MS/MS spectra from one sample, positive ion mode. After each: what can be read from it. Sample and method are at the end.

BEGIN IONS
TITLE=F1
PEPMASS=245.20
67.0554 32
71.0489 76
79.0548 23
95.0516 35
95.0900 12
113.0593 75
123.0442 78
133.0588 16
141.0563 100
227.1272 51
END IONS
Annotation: Likely inorganic or metal-containing ion. A better scan would help confirm this. Confidence 0.78. tR 489 s.

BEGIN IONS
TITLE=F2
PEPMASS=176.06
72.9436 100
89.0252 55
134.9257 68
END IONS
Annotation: Likely inorganic or metal-containing ion. A better scan would help confirm this. Confidence 0.78. tR 490 s.

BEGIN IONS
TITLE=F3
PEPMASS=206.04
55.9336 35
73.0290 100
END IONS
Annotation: Likely inorganic or metal-containing ion. A better scan would help confirm this. Confidence 0.78. tR 493 s.

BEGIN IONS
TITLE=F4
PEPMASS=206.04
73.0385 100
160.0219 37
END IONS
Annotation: Likely inorganic or metal-containing ion. A better scan would help confirm this. Confidence 0.78. tR 495 s.

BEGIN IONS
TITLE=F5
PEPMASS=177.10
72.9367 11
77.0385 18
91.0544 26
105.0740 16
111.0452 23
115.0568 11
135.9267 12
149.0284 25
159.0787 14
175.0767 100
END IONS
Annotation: Likely inorganic or metal-containing ion. A better scan would help confirm this. Confidence 0.78. tR 496 s.

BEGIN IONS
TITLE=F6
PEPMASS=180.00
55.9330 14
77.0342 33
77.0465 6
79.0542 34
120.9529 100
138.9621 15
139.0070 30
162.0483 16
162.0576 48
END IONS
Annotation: Likely inorganic or metal-containing ion. A better scan would help confirm this. Confidence 0.78. tR 497 s.

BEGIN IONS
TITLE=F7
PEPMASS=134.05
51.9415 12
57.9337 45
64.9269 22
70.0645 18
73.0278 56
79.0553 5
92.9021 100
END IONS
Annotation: Likely inorganic or metal-containing ion. A better scan would help confirm this. Confidence 0.78. tR 498 s.

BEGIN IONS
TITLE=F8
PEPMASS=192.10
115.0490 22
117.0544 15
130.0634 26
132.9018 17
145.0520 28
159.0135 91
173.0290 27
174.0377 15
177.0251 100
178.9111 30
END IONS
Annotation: Likely inorganic or metal-containing ion. A better scan would help confirm this. Confidence 0.78. tR 498 s.

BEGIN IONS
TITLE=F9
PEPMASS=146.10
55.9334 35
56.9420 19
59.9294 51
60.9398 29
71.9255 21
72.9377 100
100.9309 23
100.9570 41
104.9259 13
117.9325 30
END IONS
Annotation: Likely inorganic or metal-containing ion. Confidence 0.80. tR 498 s.

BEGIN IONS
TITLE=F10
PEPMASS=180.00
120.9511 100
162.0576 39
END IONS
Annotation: Likely inorganic or metal-containing ion. A better scan would help confirm this. Confidence 0.78. The spectrum may be mixed. tR 502 s.

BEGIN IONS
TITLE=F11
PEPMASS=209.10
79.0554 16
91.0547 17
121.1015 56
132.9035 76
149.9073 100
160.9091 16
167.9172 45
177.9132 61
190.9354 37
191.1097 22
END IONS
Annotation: Likely inorganic or metal-containing ion. Confidence 0.80. The spectrum may be mixed. tR 502 s.

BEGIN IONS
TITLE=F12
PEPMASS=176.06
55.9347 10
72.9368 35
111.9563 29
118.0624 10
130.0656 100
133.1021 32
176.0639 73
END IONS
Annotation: Likely inorganic or metal-containing ion. A better scan would help confirm this. Confidence 0.78. tR 508 s.

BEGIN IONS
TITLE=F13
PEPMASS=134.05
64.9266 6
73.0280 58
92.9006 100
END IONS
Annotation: Likely inorganic or metal-containing ion. A better scan would help confirm this. Confidence 0.78. tR 508 s.

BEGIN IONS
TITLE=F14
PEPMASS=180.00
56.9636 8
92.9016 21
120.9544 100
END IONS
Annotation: Likely inorganic or metal-containing ion. A better scan would help confirm this. Confidence 0.78. tR 510 s.

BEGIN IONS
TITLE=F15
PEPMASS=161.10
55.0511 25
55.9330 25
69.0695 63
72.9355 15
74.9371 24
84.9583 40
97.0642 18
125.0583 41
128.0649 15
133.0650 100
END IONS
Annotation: Likely inorganic or metal-containing ion. A better scan would help confirm this. Confidence 0.78. tR 512 s.

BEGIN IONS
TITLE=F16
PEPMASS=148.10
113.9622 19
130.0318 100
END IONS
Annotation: Likely inorganic or metal-containing ion. A better scan would help confirm this. Confidence 0.75. tR 514 s.

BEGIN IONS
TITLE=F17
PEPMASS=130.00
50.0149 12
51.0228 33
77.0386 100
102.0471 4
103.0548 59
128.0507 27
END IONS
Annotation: Likely inorganic or metal-containing ion. A better scan would help confirm this. Confidence 0.77. tR 515 s.

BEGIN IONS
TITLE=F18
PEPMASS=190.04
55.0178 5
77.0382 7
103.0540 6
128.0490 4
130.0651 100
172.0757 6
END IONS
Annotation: Likely inorganic or metal-containing ion. A better scan would help confirm this. Confidence 0.78. tR 516 s.

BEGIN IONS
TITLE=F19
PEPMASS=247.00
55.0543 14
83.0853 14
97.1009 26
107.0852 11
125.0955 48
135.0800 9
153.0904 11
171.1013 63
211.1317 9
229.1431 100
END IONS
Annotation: Likely inorganic or metal-containing ion. A better scan would help confirm this. Confidence 0.78. tR 518 s.

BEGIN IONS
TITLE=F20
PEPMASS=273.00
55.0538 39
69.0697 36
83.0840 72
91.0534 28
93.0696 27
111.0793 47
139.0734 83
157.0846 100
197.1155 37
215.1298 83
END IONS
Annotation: Likely inorganic or metal-containing ion. A better scan would help confirm this. Confidence 0.78. tR 518 s.

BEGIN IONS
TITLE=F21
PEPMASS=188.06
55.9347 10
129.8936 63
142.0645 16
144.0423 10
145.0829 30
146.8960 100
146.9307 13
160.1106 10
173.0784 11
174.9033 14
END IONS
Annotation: Likely inorganic or metal-containing ion. A better scan would help confirm this. Confidence 0.78. tR 521 s.

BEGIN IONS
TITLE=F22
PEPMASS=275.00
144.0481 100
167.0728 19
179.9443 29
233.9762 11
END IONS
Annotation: Likely inorganic or metal-containing ion. A better scan would help confirm this. Confidence 0.78. tR 523 s.

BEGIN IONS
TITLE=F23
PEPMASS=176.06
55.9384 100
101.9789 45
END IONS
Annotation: Likely inorganic or metal-containing ion. A better scan would help confirm this. Confidence 0.78. tR 524 s.

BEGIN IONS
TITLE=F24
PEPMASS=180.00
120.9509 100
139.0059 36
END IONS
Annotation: Likely inorganic or metal-containing ion. A better scan would help confirm this. Confidence 0.78. tR 525 s.

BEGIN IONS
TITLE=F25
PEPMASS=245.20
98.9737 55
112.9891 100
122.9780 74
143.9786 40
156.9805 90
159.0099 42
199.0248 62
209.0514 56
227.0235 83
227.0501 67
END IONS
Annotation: Likely inorganic or metal-containing ion. A better scan would help confirm this. Confidence 0.78. tR 525 s.

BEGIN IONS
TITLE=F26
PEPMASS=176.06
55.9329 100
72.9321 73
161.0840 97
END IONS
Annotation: Likely inorganic or metal-containing ion. A better scan would help confirm this. Confidence 0.78. tR 529 s.

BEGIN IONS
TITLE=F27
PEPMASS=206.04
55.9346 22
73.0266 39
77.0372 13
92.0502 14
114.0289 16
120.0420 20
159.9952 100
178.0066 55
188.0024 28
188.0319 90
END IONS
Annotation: No confident match or formula. tR 529 s.

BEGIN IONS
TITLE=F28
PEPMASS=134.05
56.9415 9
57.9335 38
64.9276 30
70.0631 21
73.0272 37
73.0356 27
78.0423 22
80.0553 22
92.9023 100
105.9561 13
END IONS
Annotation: Likely inorganic or metal-containing ion. A better scan would help confirm this. Confidence 0.78. tR 529 s.

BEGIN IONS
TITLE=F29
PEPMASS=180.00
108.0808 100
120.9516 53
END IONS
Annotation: Likely inorganic or metal-containing ion. A better scan would help confirm this. Confidence 0.78. tR 530 s.

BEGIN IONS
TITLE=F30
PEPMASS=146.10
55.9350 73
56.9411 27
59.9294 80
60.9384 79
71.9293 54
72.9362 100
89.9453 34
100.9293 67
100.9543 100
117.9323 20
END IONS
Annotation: Likely inorganic or metal-containing ion. Confidence 0.80. tR 532 s.

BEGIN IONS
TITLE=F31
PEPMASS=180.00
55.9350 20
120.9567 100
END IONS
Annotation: Likely inorganic or metal-containing ion. A better scan would help confirm this. Confidence 0.78. tR 533 s.

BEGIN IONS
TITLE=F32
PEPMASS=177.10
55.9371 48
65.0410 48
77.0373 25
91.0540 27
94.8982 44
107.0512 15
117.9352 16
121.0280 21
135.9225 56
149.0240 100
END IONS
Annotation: Likely inorganic or metal-containing ion. A better scan would help confirm this. Confidence 0.78. tR 535 s.

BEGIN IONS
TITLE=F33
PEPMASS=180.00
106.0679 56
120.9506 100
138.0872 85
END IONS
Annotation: Likely inorganic or metal-containing ion. A better scan would help confirm this. Confidence 0.78. tR 538 s.

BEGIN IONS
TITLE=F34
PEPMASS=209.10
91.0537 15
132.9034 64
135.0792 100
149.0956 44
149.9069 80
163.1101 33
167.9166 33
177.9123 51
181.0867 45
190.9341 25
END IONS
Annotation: Likely inorganic or metal-containing ion. A better scan would help confirm this. Confidence 0.78. tR 538 s.

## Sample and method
Species: Mus musculus
MS platform: ABI Sciex 5600 TripleTOF
Genotype: Ahr knockout (Ahr-/-)
Treatment: none (chow diet)
Material: serum
Sample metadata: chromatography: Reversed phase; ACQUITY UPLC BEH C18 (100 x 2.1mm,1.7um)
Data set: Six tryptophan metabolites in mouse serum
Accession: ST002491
